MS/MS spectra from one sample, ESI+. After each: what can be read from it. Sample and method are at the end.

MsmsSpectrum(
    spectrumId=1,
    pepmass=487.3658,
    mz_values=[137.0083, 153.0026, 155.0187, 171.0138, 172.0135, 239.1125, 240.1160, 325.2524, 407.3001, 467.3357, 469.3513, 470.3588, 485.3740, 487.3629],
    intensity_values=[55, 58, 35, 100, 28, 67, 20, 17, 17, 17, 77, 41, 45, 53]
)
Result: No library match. No confident formula. tR 446 s.

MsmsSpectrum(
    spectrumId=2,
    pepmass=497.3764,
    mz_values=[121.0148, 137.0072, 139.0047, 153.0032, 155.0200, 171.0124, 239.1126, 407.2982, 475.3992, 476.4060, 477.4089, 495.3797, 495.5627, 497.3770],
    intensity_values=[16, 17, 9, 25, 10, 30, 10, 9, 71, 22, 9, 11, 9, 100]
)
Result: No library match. No confident formula. tR 446 s.

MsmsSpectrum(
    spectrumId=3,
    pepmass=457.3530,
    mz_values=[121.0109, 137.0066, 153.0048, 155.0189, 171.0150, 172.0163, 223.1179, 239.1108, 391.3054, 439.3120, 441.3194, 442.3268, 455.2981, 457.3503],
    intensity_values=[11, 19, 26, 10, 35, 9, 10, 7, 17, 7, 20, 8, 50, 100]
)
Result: Best ion formula, uncertain: C26H49O6+. This scan alone may not settle the call. tR 446 s.

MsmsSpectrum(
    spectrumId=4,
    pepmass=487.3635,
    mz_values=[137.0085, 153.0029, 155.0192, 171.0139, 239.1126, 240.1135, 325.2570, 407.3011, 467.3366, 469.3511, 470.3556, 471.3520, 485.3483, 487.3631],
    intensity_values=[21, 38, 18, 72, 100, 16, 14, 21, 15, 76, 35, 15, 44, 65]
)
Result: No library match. No confident formula. Mass differences fit H2O to 469.3511. tR 448 s.

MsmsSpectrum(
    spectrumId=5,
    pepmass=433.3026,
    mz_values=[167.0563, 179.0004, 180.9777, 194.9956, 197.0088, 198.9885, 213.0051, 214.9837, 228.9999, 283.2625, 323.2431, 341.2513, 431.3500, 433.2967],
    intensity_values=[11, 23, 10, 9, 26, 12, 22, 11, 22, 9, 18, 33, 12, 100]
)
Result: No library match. No confident formula. tR 448 s.

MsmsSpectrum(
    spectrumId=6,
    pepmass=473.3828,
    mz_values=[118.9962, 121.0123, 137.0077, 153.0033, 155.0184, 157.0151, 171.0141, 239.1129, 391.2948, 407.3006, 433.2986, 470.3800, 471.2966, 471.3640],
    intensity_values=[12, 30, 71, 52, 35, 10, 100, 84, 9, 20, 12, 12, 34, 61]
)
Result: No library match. No confident formula. tR 448 s.

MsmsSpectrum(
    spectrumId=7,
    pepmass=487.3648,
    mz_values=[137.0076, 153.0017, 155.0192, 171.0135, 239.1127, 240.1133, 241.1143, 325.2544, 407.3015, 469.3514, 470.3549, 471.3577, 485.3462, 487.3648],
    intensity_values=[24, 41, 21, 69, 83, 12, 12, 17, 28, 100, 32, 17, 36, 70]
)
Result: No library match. No confident formula. Mass differences fit H2O to 469.3514. tR 449 s.

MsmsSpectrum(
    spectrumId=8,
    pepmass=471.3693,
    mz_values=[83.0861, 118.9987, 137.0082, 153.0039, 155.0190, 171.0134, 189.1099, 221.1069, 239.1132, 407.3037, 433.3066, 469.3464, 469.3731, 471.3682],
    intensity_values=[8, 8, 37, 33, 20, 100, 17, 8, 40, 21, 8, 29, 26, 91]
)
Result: Best ion formula, uncertain: C27H51O6+. This scan alone may not settle the call. Some main peaks are unassigned, so the spectrum may be mixed. tR 450 s.

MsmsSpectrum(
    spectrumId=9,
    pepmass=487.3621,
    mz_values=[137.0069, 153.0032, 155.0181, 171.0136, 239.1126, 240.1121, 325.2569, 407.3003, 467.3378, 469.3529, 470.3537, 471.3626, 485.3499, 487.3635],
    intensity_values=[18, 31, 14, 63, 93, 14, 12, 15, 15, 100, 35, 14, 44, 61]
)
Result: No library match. No confident formula. Mass differences fit H2O to 469.3529. tR 450 s.

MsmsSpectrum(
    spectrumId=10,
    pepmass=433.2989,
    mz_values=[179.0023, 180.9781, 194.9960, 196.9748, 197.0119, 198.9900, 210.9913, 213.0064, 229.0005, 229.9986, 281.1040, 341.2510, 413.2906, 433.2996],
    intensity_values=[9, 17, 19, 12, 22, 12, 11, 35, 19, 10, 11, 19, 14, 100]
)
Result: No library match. No confident formula. Mass differences fit HF to 413.2906. tR 451 s.

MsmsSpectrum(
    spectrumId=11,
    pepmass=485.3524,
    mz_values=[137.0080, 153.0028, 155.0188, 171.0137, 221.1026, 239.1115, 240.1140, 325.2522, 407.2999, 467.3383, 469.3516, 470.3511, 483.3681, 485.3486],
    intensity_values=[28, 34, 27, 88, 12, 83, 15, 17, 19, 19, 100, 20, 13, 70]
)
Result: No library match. No confident formula. tR 451 s.

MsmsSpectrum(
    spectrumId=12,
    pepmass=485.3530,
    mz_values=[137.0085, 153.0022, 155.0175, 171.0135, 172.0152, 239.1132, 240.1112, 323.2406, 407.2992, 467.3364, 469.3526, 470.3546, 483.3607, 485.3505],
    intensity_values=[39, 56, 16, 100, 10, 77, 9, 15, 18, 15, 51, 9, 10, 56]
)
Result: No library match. No confident formula. tR 452 s.

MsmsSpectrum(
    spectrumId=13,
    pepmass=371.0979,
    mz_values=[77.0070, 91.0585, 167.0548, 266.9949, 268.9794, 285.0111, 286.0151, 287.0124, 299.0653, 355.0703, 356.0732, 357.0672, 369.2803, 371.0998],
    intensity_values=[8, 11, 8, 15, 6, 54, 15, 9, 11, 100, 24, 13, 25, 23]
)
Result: Reads as siloxane background ion. Confidence 0.95. tR 453 s.

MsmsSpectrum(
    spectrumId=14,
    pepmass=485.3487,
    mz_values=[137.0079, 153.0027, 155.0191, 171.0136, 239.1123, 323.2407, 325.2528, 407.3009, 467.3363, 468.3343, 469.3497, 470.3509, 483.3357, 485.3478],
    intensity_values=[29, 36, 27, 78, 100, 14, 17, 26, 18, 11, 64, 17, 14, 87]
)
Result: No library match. No confident formula. Mass differences fit H2O to 467.3363, C6H6 to 407.3009. tR 453 s.

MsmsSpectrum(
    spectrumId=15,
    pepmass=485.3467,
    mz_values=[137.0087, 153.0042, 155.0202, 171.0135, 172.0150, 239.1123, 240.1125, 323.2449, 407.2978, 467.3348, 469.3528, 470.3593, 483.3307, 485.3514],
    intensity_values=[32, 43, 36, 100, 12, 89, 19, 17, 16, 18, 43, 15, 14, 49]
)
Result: Best ion formula, uncertain: C27H49O7+. This scan alone may not settle the call. tR 454 s.

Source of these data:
Instrument: maXis
Study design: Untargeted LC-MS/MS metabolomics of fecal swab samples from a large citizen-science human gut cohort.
Run type: blank
Title: AmericanGut3K dataset
